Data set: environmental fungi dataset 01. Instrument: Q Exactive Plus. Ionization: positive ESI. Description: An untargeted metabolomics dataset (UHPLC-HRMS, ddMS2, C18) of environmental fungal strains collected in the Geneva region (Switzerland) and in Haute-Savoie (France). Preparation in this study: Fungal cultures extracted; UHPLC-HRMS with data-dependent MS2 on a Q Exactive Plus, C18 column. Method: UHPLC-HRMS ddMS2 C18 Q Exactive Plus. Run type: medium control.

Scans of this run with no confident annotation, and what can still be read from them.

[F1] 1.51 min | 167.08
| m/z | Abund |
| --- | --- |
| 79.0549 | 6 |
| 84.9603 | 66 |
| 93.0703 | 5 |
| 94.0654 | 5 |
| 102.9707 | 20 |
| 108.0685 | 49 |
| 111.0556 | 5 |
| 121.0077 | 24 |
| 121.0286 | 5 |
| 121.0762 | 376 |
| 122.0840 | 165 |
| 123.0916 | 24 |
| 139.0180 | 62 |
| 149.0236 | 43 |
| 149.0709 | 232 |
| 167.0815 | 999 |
No confident formula. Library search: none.

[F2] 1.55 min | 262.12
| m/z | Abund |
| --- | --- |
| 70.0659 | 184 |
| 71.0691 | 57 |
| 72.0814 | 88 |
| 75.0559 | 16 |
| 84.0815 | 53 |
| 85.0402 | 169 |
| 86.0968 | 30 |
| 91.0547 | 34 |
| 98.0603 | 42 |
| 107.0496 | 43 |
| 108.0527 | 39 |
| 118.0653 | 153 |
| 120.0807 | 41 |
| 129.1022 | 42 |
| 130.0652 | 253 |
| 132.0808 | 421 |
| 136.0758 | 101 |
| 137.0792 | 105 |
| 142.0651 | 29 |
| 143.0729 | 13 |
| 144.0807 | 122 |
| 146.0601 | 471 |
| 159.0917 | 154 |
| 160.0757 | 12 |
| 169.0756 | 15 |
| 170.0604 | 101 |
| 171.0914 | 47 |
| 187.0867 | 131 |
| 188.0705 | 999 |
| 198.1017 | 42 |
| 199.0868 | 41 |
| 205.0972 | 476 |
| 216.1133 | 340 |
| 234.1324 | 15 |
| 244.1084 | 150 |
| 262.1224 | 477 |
No confident formula. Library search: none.

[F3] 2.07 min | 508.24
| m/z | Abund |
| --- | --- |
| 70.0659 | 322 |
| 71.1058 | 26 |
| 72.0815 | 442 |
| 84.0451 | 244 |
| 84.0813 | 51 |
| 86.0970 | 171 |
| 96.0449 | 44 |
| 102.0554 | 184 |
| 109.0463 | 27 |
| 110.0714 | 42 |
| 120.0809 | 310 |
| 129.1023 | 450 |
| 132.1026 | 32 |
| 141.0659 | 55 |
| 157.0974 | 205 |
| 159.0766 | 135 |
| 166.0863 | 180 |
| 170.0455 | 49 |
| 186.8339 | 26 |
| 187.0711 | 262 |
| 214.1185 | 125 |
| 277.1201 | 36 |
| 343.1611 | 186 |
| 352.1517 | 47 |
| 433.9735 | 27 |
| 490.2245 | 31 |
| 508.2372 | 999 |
No confident formula. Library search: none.
